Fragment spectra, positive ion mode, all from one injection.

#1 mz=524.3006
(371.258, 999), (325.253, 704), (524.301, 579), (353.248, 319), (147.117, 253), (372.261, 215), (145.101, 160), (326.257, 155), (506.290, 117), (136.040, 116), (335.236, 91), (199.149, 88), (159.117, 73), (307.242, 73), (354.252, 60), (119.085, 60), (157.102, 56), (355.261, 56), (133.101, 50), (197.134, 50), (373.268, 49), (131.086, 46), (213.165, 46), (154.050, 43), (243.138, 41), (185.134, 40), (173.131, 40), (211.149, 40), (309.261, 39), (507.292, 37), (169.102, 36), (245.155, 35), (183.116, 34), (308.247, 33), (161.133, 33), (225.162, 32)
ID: Mass differences fit H2O to 506.290. By mass alone: 159.117 C12H15+, 147.117 C11H15+, 145.101 C11H13+, 133.101 C10H13+, 119.085 C9H11+. No formula scored well. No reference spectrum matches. RT 232 s.

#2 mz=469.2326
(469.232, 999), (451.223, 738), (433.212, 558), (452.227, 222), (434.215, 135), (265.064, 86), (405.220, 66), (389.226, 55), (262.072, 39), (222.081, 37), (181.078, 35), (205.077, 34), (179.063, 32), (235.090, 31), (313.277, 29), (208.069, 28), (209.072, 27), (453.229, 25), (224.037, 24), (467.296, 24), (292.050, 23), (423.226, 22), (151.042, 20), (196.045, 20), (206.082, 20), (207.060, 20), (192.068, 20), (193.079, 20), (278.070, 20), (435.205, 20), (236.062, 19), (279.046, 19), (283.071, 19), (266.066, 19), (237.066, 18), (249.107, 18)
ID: Mass differences fit H2O to 451.223, 2 H2O to 433.212. No formula scored well. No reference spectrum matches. RT 233 s.

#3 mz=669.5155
(89.059, 999) [C4H9O2+], (283.263, 953) [C18H35O2+], (133.086, 565) [C6H13O3+], (177.113, 561) [C8H17O4+], (284.269, 195), (299.293, 114) [C19H39O2+], (85.100, 109), (667.397, 99), (669.512, 84) [precursor], (343.321, 83) [C21H43O3+], (87.044, 78) [C4H7O2+], (459.280, 76) [C20H43O11+], (111.117, 72) [C8H15+], (131.073, 68), (221.136, 63), (117.090, 58) [C6H13O2+], (81.069, 57) [C6H9+], (313.286, 57), (255.268, 55) [C17H35O+], (97.100, 52) [C7H13+], (211.241, 50) [C15H31+], (309.196, 49), (113.130, 44), (141.168, 44), (90.061, 44), (653.484, 43) [C34H69O11+ (CH4 lost)], (135.102, 43) [C6H15O3+], (91.055, 40), (95.084, 38), (93.067, 37), (107.071, 36), (178.116, 34), (161.117, 33), (79.053, 33), (99.118, 31), (127.147, 30)
ID: Tentatively CCCCCCCCCCCCCCCOCCOCCOCCOCCOCCOCCOCCOCCOCCOCCO or a related isomer (C35H72O11, [M+H]+). Estimated probability 0.51. RT 344 s.
Candidates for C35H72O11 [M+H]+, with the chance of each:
- CCCCCCCCCCCCCCCOCCOCCOCCOCCOCCOCCOCCOCCOCCOCCO (0.38)
- something else (0.62)

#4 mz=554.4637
(537.434, 999) [C29H61O8+ (NH3 lost)], (551.354, 959), (89.059, 711), (133.086, 534), (552.359, 425), (177.113, 423), (554.461, 370) [precursor], (327.199, 350), (283.264, 304) [C18H35O2+], (299.293, 261) [C19H39O2+], (538.443, 216), (221.139, 192), (491.333, 182), (319.136, 160), (99.117, 157) [C7H15+], (85.101, 133) [C6H13+], (127.149, 117) [C9H19+], (239.147, 113), (343.321, 110), (211.240, 100), (111.118, 97), (431.312, 93), (95.086, 91) [C7H11+], (515.302, 90), (328.202, 85), (533.313, 83), (217.191, 75), (141.162, 67), (135.116, 61) [C10H15+], (245.219, 60), (121.100, 57) [C9H13+], (83.083, 56), (155.179, 56) [C11H23+], (137.136, 55), (123.116, 52), (81.069, 50) [C6H9+]
ID: Ion formula probably C29H64NO8+. Estimated probability 0.64. RT 355 s.

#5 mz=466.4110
(449.385, 999) [C25H53O6+ (NH3 lost)], (89.060, 703), (165.092, 644) [C10H13O2+], (133.086, 608), (239.151, 541), (427.352, 340), (428.363, 329), (464.283, 321), (121.100, 265) [C9H13+], (85.100, 175) [C6H13+], (177.118, 173), (119.087, 167), (450.383, 150), (126.020, 146), (201.165, 146) [C15H21+], (177.092, 142), (195.127, 131), (163.152, 129), (449.319, 123), (240.145, 117) [C9H22NO6+], (134.103, 111), (137.135, 111), (171.122, 108), (283.271, 108), (322.260, 108) [C16H36NO5+ (C9H20O lost)], (123.113, 106), (111.118, 101), (178.088, 101), (429.373, 101), (127.147, 95) [C9H19+], (110.105, 94), (211.248, 92), (107.084, 90), (430.366, 89), (215.184, 83), (299.298, 83)
ID: Ion formula probably C25H56NO6+. Estimated probability 0.57. RT 364 s.

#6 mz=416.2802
(416.280, 999) [precursor], (136.039, 552) [C7H6NO2+], (154.050, 381) [C7H8NO3+], (245.226, 241) [C18H29+ (C7H9NO4 lost)], (152.035, 195), (109.102, 190) [C8H13+], (263.238, 176) [C18H31O+ (C7H7NO3 lost)], (95.085, 145) [C7H11+], (278.142, 128), (250.110, 127), (320.187, 123) [C18H26NO4+ (C7H12 lost)], (306.173, 120), (81.069, 116) [C6H9+], (264.124, 112) [C14H18NO4+ (C11H20 lost)], (123.116, 105) [C9H15+], (292.156, 103), (360.218, 87) [C21H30NO4+ (C4H8 lost)], (346.201, 87) [C20H28NO4+ (C5H10 lost)], (334.204, 86), (83.085, 84) [C6H11+], (398.273, 79), (97.101, 79) [C7H13+], (236.091, 69) [C12H14NO4+ (C13H24 lost)], (332.185, 69) [C19H26NO4+ (C6H12 lost)], (179.181, 68), (222.077, 65) [C11H12NO4+ (C14H26 lost)], (348.218, 60) [C20H30NO4+ (C5H8 lost)], (180.028, 58) [C8H6NO4+], (304.158, 58), (133.100, 57) [C10H13+], (165.163, 57) [C12H21+], (121.101, 54) [C9H13+], (135.116, 52) [C10H15+], (150.057, 51), (137.131, 50), (318.172, 50) [C18H24NO4+ (C7H14 lost)]
ID: Ion C25H38NO4+, likely [M+H]+ of C25H37NO4; structure open. Class: Benzene and substituted derivatives. Estimated probability 0.85. RT 365 s.

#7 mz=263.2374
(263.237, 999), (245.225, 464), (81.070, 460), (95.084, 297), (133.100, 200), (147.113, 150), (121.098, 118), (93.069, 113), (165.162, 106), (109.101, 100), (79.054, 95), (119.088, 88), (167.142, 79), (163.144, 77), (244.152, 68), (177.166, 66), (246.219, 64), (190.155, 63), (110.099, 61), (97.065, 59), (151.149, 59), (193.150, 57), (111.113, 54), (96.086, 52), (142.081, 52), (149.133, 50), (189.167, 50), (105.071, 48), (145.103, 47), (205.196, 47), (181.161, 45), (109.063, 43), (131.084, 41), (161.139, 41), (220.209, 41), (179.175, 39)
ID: The ion is C18H31O+. Possibly formed in the source. RT 370 s.

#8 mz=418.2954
(418.294, 999) [precursor], (136.040, 487) [C7H6NO2+], (152.035, 189) [C7H6NO3+], (108.044, 128) [C6H6NO+], (154.050, 118) [C7H8NO3+], (81.069, 91), (218.084, 61), (95.085, 55) [C7H11+], (85.102, 53) [C6H13+], (247.242, 52) [C18H31+ (C7H9NO4 lost)], (400.283, 51) [C25H38NO3+ (H2O lost)], (80.050, 51) [C5H6N+], (137.044, 45), (83.083, 45), (232.095, 42), (162.057, 42), (348.212, 41), (97.102, 40) [C7H13+], (123.116, 37) [C9H15+], (292.162, 37), (138.065, 35), (134.023, 35) [C7H4NO2+], (107.085, 32) [C8H11+], (265.250, 31), (164.036, 28), (110.060, 28) [C6H8NO+], (246.114, 28), (135.117, 28) [C10H15+], (105.041, 26), (250.104, 24), (278.136, 24), (84.087, 23), (111.080, 23) [C7H11O+], (121.101, 23) [C9H13+], (236.096, 22), (264.125, 22)
ID: Tentatively the lipid FA 18:1 amide of 5-aminosalicylic acid (C25H39NO4, [M+H]+). Estimated probability 0.52. RT 390 s.

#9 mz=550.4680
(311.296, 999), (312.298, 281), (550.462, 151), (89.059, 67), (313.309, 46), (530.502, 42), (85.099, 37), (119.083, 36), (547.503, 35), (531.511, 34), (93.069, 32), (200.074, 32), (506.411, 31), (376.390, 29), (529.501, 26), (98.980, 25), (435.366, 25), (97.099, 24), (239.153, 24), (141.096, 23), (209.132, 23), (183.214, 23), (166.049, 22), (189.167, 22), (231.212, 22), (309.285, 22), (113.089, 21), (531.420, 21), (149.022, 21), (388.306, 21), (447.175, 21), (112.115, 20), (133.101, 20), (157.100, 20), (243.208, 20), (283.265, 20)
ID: The ion is C30H64NO7+. Some main peaks are unassigned, so the spectrum may be mixed. RT 406 s.

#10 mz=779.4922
(779.492, 999) [precursor], (599.430, 323) [C32H64KO7+ (C6H12O6 lost)], (777.515, 200), (659.448, 161) [C34H68KO9+ (C4H8O4 lost)], (539.409, 132) [C30H60KO5+], (95.084, 108) [C7H11+], (719.474, 98) [C36H72KO11+ (C2H4O2 lost)], (600.432, 87), (121.102, 75) [C9H13+], (660.454, 69), (173.131, 68), (540.412, 60), (135.116, 55), (187.144, 53), (397.384, 53) [C29H49+], (81.068, 50), (775.524, 50), (720.462, 49), (537.429, 49) [C31H62KO4+], (597.446, 49) [C33H66KO6+ (C5H10O7 lost)], (161.131, 47), (479.385, 41) [C28H56KO3+], (191.184, 39), (175.150, 37), (177.168, 36), (203.181, 36), (149.135, 34), (105.072, 31), (147.120, 31), (657.477, 30) [C33H69O12+ (C5H7KO lost)], (247.207, 30), (87.043, 29) [C4H7O2+], (137.132, 29) [C10H17+], (717.483, 28), (109.102, 27) [C8H13+], (201.162, 27)
ID: Tentatively CCCCCCCCCCCCCCCC(=O)OCCOCCOCCOCCOCCOCCOCCOCCOCCOCCOCCO or a related isomer (C38H76O13, [M+K]+). Another ion of the same compound would help confirm this. Estimated probability 0.55. RT 408 s.

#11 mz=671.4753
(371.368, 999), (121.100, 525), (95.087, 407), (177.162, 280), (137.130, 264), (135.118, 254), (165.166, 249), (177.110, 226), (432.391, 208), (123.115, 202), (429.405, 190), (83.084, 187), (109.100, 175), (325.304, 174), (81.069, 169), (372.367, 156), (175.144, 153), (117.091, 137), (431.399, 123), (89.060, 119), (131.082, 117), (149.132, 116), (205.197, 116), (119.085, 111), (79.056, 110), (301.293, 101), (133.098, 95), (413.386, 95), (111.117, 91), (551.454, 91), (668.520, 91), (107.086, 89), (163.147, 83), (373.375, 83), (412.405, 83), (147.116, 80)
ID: By mass alone: 149.132 C11H17+, 147.116 C11H15+, 121.100 C9H13+, 119.085 C9H11+, 111.117 C8H15+, 107.086 C8H11+, 89.060 C4H9O2+. No formula scored well. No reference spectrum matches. RT 408 s.

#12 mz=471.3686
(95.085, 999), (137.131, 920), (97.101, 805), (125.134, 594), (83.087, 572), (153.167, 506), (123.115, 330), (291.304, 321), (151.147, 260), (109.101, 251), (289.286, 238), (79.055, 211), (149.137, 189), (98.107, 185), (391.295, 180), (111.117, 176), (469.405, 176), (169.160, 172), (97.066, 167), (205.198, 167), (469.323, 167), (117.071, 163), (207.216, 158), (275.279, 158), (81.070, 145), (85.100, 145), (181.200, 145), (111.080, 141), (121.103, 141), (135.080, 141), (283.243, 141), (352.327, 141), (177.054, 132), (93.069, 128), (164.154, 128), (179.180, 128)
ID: The ion is C27H51O6+. RT 411 s.

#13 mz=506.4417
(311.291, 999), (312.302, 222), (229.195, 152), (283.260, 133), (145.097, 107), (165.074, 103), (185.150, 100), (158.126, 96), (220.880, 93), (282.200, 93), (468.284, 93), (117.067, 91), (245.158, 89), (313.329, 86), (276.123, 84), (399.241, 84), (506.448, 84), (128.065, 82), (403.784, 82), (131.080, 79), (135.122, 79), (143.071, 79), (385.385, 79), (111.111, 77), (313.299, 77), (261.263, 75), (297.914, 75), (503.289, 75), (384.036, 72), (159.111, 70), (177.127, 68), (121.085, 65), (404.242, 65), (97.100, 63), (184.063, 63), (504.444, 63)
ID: By mass alone: 145.097 C6H13N2O2+, 121.085 C5H13O3+, 97.100 C7H13+. No formula scored well. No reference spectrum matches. RT 411 s.

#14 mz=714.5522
(262.254, 999) [C18H32N+], (534.487, 336) [C34H64NO3+ (C6H12O6 lost)], (516.477, 265) [C34H62NO2+ (C6H14O7 lost)], (696.542, 207) [C40H74NO8+ (H2O lost)], (554.516, 190) [C34H68NO4+ (C6H8O5 lost)], (535.493, 158), (263.254, 151), (280.267, 133), (518.489, 98), (250.253, 95) [C17H32N+], (517.480, 92), (697.555, 85), (536.504, 77) [C34H66NO3+ (C6H10O6 lost)], (298.275, 58) [C18H36NO2+], (95.084, 56), (233.226, 55) [C17H29+], (96.080, 53), (264.268, 48) [C18H34N+], (121.099, 46), (119.087, 44), (133.100, 44) [C10H13+], (109.100, 42) [C8H13+], (537.502, 37), (555.515, 34), (135.119, 34), (246.227, 30), (281.270, 26), (123.114, 26), (504.477, 26), (161.134, 25), (251.252, 24), (83.088, 24), (93.069, 24), (260.238, 22), (307.272, 22), (304.268, 22)
ID: Tentatively the lipid HexCer 34:2;O3 (C40H75NO9, [M+H]+). Estimated probability 0.51. RT 415 s.

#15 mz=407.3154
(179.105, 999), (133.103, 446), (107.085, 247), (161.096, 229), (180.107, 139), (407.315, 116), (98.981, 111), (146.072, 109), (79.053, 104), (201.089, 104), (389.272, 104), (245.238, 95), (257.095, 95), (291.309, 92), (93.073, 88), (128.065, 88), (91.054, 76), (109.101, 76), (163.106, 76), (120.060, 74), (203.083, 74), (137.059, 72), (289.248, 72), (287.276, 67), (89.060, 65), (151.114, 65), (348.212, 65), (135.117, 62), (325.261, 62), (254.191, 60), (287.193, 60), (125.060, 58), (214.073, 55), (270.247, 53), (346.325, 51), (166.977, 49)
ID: Ion formula probably C25H43O4+. A better scan would help confirm this. RT 424 s.

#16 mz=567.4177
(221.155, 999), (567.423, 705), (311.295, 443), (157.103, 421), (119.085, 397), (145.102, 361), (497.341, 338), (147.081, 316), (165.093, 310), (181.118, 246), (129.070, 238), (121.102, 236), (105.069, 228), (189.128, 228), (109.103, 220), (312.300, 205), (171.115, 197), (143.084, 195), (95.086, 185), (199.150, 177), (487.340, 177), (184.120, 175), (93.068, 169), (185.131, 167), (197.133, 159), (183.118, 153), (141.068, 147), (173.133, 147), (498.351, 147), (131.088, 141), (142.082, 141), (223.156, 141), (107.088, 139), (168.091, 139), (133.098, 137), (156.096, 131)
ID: By mass alone: 173.133 C13H17+, 145.102 C11H13+, 129.070 C10H9+, 121.102 C9H13+, 119.085 C9H11+, 105.069 C8H9+, 95.086 C7H11+. No formula scored well. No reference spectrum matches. RT 428 s.

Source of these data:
Species: Homo sapiens
Mass spectrometer: maXis
Method: RP C18 LC-MS/MS positive, maXis qTOF
Material: feces (swab extract)
Extract: 90% ethanol
Data set: AMG 500 antibiotics 09222016
Tags: Fecal, American Gut, antibiotic
